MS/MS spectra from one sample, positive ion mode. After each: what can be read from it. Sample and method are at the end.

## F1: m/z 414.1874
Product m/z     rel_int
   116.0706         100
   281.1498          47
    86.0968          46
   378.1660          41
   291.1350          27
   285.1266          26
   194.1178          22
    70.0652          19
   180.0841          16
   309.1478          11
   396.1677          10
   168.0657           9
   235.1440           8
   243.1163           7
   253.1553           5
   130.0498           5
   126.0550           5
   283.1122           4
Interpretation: Precursor loses 2 H2O to 378.1660. Small ions: 168.0657 C8H10NO3+, 116.0706 C5H10NO2+, 86.0968 C5H12N+, 70.0652 C4H8N+. Candidate ion formulas, none certain: C18H28N3O8+ (score 0.34, explains 73%). The spectrum may be mixed. It comes off at 10.1 min. Energy setting: 30.

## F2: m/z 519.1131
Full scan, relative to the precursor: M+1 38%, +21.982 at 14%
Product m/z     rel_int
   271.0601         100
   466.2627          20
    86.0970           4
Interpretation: Tentatively O=C(O)CC(=O)OCC1OC(Oc2cc(O)c3c(=O)cc(-c4ccc(O)cc4)oc3c2)C(O)C(O)C1O or a related isomer (C24H22O13, [M+H]+). (p = 0.63). It comes off at 10.2 min. Energy setting: 30.
Peak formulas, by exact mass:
- m/z 271.0601 C15H11O5+
Structure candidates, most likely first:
- Pelargonidin 3-O-(6-O-malonyl-glucoside), O=C(O)CC(=O)OCC1OC(Oc2cc3c(O)cc(O)cc3[o+]c2-c2ccc(O)cc2)C(O)C(O)C1O as [M]+: 0.19
- O=C(O)CC(=O)OCC1OC(Oc2cc(O)c3c(=O)cc(-c4ccc(O)cc4)oc3c2)C(O)C(O)C1O as [M+H]+: 0.04
- something else: 0.77

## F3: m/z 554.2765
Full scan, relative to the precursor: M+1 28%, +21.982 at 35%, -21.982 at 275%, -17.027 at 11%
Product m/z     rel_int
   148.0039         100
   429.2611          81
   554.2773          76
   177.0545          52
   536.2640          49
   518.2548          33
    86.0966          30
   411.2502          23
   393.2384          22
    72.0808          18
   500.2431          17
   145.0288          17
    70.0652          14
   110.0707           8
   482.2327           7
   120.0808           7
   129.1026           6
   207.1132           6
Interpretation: Ion C26H45NNaO8S+, likely [M+Na]+ of C26H45NO8S; structure open. (p = 0.90). It comes off at 10.2 min. Energy setting: 30.
Peak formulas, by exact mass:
- m/z 554.2773 C26H45NNaO8S+ (precursor)
- m/z 536.2640 C26H43NNaO7S+ loss of H2O
- m/z 429.2611 C24H38NaO5+
- m/z 177.0545 C10H9O3+
- m/z 120.0808 C8H10N+
- m/z 86.0966 C5H12N+
- m/z 72.0808 C4H10N+
- m/z 70.0652 C4H8N+
Structure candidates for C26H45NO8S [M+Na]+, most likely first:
- CC(CCC(=O)NCCS(=O)(=O)O)C1CCC2C3C(O)C(O)C4CC(O)CCC4(C)C3CC(O)C12C (in silico): 0.08
- CC(CCC(=O)NCCS(=O)(=O)O)C1CCC2C3C(O)CC4C(O)C(O)CCC4(C)C3CC(O)C12C: 0.04
- something else: 0.88

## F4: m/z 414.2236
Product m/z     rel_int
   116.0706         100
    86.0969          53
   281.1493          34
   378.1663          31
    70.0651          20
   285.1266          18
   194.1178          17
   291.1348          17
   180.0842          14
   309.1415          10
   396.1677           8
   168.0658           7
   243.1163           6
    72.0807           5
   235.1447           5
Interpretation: Small ions: 168.0658 C8H10NO3+, 116.0706 C5H10NO2+, 86.0969 C5H12N+, 72.0807 C4H10N+, 70.0651 C4H8N+. The spectrum may be mixed. It comes off at 10.1 min. Energy setting: 30.

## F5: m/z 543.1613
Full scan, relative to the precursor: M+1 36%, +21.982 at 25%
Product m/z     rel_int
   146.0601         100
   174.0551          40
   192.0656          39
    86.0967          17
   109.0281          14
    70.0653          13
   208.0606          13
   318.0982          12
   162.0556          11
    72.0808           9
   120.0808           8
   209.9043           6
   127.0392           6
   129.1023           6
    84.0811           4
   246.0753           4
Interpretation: Candidate ion formulas, none certain: C26H27N2O11+ (score 0.56, explains 86%). If right, neutral C26H26N2O11, [M+H]+. If C26H27N2O11+: peaks explained: 318.0982 C16H16NO6+, 246.0753 C13H12NO4+, 208.0606 C10H10NO4+, 192.0656 C10H10NO3+, 174.0551 C10H8NO2+, 162.0556 C9H8NO2+, 146.0601 C9H8NO+, 129.1023 C6H13N2O+, 127.0392 C6H7O3+, 120.0808 C8H10N+, 109.0281 C6H5O2+, 86.0967 C5H12N+, 84.0811 C5H10N+, 72.0808 C4H10N+, 70.0653 C4H8N+. It comes off at 10.1 min. Energy setting: 30.

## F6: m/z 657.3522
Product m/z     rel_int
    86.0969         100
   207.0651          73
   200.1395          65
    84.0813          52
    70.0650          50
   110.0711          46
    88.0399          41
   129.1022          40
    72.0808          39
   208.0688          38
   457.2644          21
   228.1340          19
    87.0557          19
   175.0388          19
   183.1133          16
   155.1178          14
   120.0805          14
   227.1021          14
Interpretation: Small ions: 155.1178 C8H15N2O+, 129.1022 C6H13N2O+, 120.0805 C8H10N+, 110.0711 C5H8N3+, 88.0399 C3H6NO2+, 87.0557 C3H7N2O+, 86.0969 C5H12N+, 84.0813 C5H10N+, 72.0808 C4H10N+, 70.0650 C4H8N+. The spectrum may be mixed. It comes off at 10.2 min. Energy setting: 30.

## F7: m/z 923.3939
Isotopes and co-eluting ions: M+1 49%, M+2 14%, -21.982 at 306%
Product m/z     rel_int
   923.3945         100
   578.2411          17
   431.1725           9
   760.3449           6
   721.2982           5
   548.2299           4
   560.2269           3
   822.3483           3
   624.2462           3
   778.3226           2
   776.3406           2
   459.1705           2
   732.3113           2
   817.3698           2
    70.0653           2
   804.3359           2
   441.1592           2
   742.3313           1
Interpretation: Small ions: 70.0653 C4H8N+. It comes off at 10.1 min. Energy setting: 30.

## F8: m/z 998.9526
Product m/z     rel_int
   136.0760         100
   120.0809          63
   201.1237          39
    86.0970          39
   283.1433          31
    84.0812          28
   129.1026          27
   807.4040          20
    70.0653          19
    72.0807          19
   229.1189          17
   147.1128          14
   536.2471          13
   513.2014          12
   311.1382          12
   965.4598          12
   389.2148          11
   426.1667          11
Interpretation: Small ions: 147.1128 C6H15N2O2+, 136.0760 C8H10NO+, 129.1026 C6H13N2O+, 120.0809 C8H10N+, 86.0970 C5H12N+, 84.0812 C5H10N+, 72.0807 C4H10N+, 70.0653 C4H8N+. The spectrum may be mixed. It comes off at 10.2 min. Energy setting: 30.

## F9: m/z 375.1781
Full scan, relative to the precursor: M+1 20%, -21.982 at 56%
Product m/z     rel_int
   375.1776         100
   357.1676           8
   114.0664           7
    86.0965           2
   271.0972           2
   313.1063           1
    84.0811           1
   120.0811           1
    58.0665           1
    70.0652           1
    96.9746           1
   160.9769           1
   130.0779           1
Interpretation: Precursor loses H2O to 357.1676. Small ions: 120.0811 C8H10N+, 114.0664 C4H8N3O+, 86.0965 C5H12N+, 84.0811 C5H10N+, 70.0652 C4H8N+. It comes off at 10.1 min. Energy setting: 30.

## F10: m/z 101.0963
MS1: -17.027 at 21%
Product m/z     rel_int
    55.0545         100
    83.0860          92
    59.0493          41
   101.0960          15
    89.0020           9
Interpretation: Ion C6H13O+, likely [M+H]+ of C6H12O; structure open. (p = 0.73). It comes off at 10.2 min. Energy setting: 30.
Peak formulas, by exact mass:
- m/z 101.0960 C6H13O+ (precursor)
- m/z 83.0860 C6H11+ loss of H2O
- m/z 59.0493 C3H7O+ loss of C3H6
- m/z 55.0545 C4H7+ loss of C2H6O

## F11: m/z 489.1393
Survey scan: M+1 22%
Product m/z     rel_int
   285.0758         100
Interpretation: Ion formula probably C24H25O11+. (p = 0.90). It comes off at 10.2 min. Energy setting: 30.
Peak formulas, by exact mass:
- m/z 285.0758 C16H13O5+
Structure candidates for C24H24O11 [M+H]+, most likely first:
- Acetylglycitin, COc1cc2c(=O)c(-c3ccc(O)cc3)coc2cc1OC1OC(COC(C)=O)C(O)C(O)C1O: 0.08
- COc1ccc(-c2cc(=O)c3c(O)cc(OC4OC(COC(C)=O)C(O)C(O)C4O)cc3o2)cc1: 0.04
- COc1ccc(-c2cc(=O)c3c(O)cc(OC4OC(CO)C(O)C(O)C4OC(C)=O)cc3o2)cc1: 0.04
- something else: 0.84

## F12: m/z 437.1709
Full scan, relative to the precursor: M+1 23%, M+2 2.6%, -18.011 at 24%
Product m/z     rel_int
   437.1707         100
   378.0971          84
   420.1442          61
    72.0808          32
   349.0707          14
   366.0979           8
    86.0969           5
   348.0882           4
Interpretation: Ion C24H25N2O6+, likely [M+H]+ of C24H24N2O6; structure open. This scan alone may not settle the call. (p = 0.82). It comes off at 10.2 min. Energy setting: 30.
Peak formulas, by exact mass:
- m/z 437.1707 C24H25N2O6+ (precursor)
- m/z 420.1442 C24H22NO6+ loss of NH3
- m/z 378.0971 C21H16NO6+ loss of C3H9N
- m/z 366.0979 C20H16NO6+ loss of C4H9N
- m/z 349.0707 C20H13O6+ loss of C4H12N2
- m/z 86.0969 C5H12N+
- m/z 72.0808 C4H10N+

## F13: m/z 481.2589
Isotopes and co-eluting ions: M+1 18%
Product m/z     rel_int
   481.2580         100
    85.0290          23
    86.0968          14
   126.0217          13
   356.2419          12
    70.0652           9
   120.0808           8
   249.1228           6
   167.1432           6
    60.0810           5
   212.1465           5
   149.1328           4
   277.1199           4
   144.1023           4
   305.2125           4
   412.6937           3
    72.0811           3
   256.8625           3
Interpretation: Small ions: 167.1432 C11H19O+, 149.1328 C11H17+, 144.1023 C7H14NO2+, 120.0808 C8H10N+, 86.0968 C5H12N+, 85.0290 C4H5O2+, 72.0811 C4H10N+, 70.0652 C4H8N+, 60.0810 C3H10N+. It comes off at 10.2 min. Energy setting: 30.

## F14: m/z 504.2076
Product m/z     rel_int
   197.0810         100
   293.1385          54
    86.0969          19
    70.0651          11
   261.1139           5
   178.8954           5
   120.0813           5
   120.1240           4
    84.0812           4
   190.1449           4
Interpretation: Candidate ion formulas, none certain: C22H34NO12+ (score 0.86, explains 68%). If C22H34NO12+: fragments: 293.1385 C16H21O5+, 197.0810 C10H13O4+, 190.1449 C9H20NO3+. It comes off at 10.1 min. Energy setting: 30.

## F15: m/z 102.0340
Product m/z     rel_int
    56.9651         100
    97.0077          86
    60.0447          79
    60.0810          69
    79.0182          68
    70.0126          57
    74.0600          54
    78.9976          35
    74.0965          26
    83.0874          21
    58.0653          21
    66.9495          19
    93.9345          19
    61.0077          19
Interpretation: Not annotated. The spectrum may be mixed. It comes off at 10.2 min. Energy setting: 30.

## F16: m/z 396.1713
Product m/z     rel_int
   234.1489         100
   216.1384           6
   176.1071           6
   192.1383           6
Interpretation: Candidate ion formulas, none certain: C25H22N3O2+ (score 0.28, explains 100%). It comes off at 10.2 min. Energy setting: 30.

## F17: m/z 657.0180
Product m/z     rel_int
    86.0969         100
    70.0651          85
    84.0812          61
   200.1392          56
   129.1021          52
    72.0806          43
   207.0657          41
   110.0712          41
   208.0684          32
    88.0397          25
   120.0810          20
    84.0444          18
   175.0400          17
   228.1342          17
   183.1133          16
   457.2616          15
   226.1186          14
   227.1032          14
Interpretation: Small ions: 129.1021 C6H13N2O+, 120.0810 C8H10N+, 110.0712 C5H8N3+, 88.0397 C3H6NO2+, 86.0969 C5H12N+, 84.0812 C5H10N+, 84.0444 C4H6NO+, 72.0806 C4H10N+, 70.0651 C4H8N+. The spectrum may be mixed. It comes off at 10.2 min. Energy setting: 30.

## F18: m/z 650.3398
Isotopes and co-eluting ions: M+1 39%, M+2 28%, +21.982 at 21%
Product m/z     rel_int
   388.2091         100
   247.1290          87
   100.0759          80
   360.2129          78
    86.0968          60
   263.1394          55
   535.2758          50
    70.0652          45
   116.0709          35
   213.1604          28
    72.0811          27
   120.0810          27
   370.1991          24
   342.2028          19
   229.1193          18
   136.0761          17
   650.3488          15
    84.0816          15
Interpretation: Ion C31H48N5O10+, likely [M+H]+ of C31H47N5O10; structure open. (p = 0.74). It comes off at 10.1 min. Energy setting: 30.
Peak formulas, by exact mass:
- m/z 535.2758 C26H39N4O8+
- m/z 388.2091 C17H30N3O7+
- m/z 360.2129 C16H30N3O6+
- m/z 342.2028 C16H28N3O5+
- m/z 263.1394 C14H19N2O3+
- m/z 247.1290 C10H19N2O5+
- m/z 229.1193 C10H17N2O4+
- m/z 213.1604 C11H21N2O2+
- m/z 136.0761 C8H10NO+
- m/z 120.0810 C8H10N+
- m/z 116.0709 C5H10NO2+
- m/z 100.0759 C5H10NO+
- m/z 86.0968 C5H12N+
- m/z 84.0816 C5H10N+
- m/z 72.0811 C4H10N+
- m/z 70.0652 C4H8N+

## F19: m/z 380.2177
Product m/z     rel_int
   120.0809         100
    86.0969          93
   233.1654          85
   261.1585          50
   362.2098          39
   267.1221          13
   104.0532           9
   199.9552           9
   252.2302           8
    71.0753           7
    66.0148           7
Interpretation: Tentatively Leu-Phe-Thr, CC(C)CC(N)C(=O)NC(Cc1ccccc1)C(=O)NC(C(=O)O)C(C)O or a related isomer (C19H29N3O5, [M+H]+). (p = 0.52). It comes off at 10.2 min. Energy setting: 30.
Peak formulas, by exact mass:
- m/z 267.1221 C14H19O5+
- m/z 233.1654 C14H21N2O+
- m/z 120.0809 C8H10N+
- m/z 86.0969 C5H12N+
Structure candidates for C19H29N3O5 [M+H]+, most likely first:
- Ile-Phe-Thr, CCC(C)C(N)C(=O)NC(Cc1ccccc1)C(=O)NC(C(=O)O)C(C)O: 0.22
- Leu-Phe-Thr, CC(C)CC(N)C(=O)NC(Cc1ccccc1)C(=O)NC(C(=O)O)C(C)O: 0.19
- something else: 0.59

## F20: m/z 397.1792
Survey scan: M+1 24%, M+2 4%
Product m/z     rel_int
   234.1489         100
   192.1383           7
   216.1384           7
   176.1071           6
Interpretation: Ion C19H29N2O5S+, likely [M+H]+ of C19H28N2O5S; structure open. (p = 0.70). It comes off at 10.2 min. Energy setting: 30.
Peak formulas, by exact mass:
- m/z 234.1489 C14H20NO2+
- m/z 216.1384 C14H18NO+
- m/z 192.1383 C12H18NO+
- m/z 176.1071 C11H14NO+

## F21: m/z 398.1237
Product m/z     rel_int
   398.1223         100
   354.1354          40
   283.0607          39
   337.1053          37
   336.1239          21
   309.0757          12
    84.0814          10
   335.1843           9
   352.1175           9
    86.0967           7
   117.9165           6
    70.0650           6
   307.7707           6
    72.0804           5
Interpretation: Ion C21H20NO7+, likely [M+H]+ of C21H19NO7; structure open. (p = 0.89). It comes off at 10.1 min. Energy setting: 30.
Peak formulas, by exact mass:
- m/z 398.1223 C21H20NO7+ (precursor)
- m/z 352.1175 C20H18NO5+ loss of CH2O2
- m/z 336.1239 C20H18NO4+ loss of CH2O3
- m/z 309.0757 C18H13O5+ loss of C3H7NO2
- m/z 283.0607 C16H11O5+
- m/z 86.0967 C5H12N+
- m/z 84.0814 C5H10N+
- m/z 72.0804 C4H10N+
- m/z 70.0650 C4H8N+
Structure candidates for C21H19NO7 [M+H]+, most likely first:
- O=C(O)N1CCCCC1c1c(O)cc2oc(-c3ccc(O)cc3)cc(=O)c2c1O (in silico): 0.11
- something else: 0.89

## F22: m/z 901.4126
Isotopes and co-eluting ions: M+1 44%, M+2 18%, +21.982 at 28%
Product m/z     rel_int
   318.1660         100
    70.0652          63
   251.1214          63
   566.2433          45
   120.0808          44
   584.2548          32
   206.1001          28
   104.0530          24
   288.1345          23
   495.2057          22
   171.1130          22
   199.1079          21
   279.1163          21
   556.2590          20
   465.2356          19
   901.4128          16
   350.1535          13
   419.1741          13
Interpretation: Ion formula probably C42H61N8O12S+. (p = 0.69). It comes off at 10.1 min. Energy setting: 30.
Peak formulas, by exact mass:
- m/z 901.4128 C42H61N8O12S+ (precursor)
- m/z 318.1660 C13H24N3O6+
- m/z 171.1130 C8H15N2O2+
- m/z 120.0808 C8H10N+
- m/z 104.0530 C4H10NS+
- m/z 70.0652 C4H8N+
Structure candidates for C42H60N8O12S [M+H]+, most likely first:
- CSCCC(N)C(=O)NC(Cc1ccccc1)C(=O)NC(C)C(=O)NC(CO)C(=O)NC(Cc1ccccc1)C(=O)N1CCCC1C(=O)NC(C(=O)NC(C(=O)O)C(C)O)C(C)O (in silico): 0.12
- something else: 0.88

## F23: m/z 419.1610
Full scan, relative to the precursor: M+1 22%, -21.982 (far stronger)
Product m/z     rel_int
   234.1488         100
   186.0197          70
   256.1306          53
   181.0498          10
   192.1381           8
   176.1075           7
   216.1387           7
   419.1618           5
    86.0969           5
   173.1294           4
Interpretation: Ion formula probably C19H28N2NaO5S+. (p = 0.66). It comes off at 10.2 min. Energy setting: 30.
Peak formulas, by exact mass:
- m/z 419.1618 C19H28N2NaO5S+ (precursor)
- m/z 256.1306 C14H19NNaO2+
- m/z 234.1488 C14H20NO2+
- m/z 216.1387 C14H18NO+
- m/z 192.1381 C12H18NO+
- m/z 186.0197 C5H9NNaO3S+
- m/z 181.0498 C9H9O4+
- m/z 176.1075 C11H14NO+
- m/z 86.0969 C5H12N+

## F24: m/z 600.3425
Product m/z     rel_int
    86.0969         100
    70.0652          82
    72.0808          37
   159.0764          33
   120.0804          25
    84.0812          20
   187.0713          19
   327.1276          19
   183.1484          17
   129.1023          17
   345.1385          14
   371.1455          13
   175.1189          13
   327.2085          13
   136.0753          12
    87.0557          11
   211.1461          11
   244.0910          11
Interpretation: Small ions: 159.0764 C6H11N2O3+, 136.0753 C8H10NO+, 129.1023 C6H13N2O+, 120.0804 C8H10N+, 87.0557 C3H7N2O+, 86.0969 C5H12N+, 84.0812 C5H10N+, 72.0808 C4H10N+, 70.0652 C4H8N+. The spectrum may be mixed. It comes off at 10.2 min. Energy setting: 30.

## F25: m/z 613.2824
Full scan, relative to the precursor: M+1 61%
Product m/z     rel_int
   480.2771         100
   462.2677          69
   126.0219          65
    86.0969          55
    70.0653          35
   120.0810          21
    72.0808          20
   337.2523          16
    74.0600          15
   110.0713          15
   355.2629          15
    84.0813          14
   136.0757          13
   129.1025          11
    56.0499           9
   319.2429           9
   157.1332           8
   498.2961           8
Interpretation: Ion C26H49N2O10S2+, likely [M+NH4]+ of C26H45NO10S2; structure open. (p = 0.86). It comes off at 10.1 min. Energy setting: 30.
Peak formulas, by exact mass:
- m/z 355.2629 C24H35O2+
- m/z 319.2429 C24H31+
- m/z 157.1332 C8H17N2O+
- m/z 136.0757 C8H10NO+
- m/z 129.1025 C6H13N2O+
- m/z 126.0219 C2H8NO3S+
- m/z 120.0810 C8H10N+
- m/z 86.0969 C5H12N+
- m/z 84.0813 C5H10N+
- m/z 74.0600 C3H8NO+
- m/z 72.0808 C4H10N+
- m/z 70.0653 C4H8N+
- m/z 56.0499 C3H6N+
Structure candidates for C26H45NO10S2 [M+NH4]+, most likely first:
- 3-Sulfocholyltaurine, CC(CCC(=O)NCCS(=O)(=O)O)C1CCC2C3C(O)CC4CC(OS(=O)(=O)O)CCC4(C)C3CC(O)C12C: 0.04
- CC(CCC(=O)NCCS(=O)(=O)O)C1CCC2C3C(OS(=O)(=O)O)C(O)C4CC(O)CCC4(C)C3CCC12C: 0.04
- CC(CCC(=O)NCCS(=O)(=O)O)C1CCC2C3C(OS(=O)(=O)O)CC4CC(O)CCC4(C)C3CC(O)C12C: 0.04
- something else: 0.88

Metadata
Mass spectrometer: Thermo Q Exactive Orbitrap
Study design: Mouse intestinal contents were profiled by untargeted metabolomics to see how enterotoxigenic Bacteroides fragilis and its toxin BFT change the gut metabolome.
Run type: pooled QC
This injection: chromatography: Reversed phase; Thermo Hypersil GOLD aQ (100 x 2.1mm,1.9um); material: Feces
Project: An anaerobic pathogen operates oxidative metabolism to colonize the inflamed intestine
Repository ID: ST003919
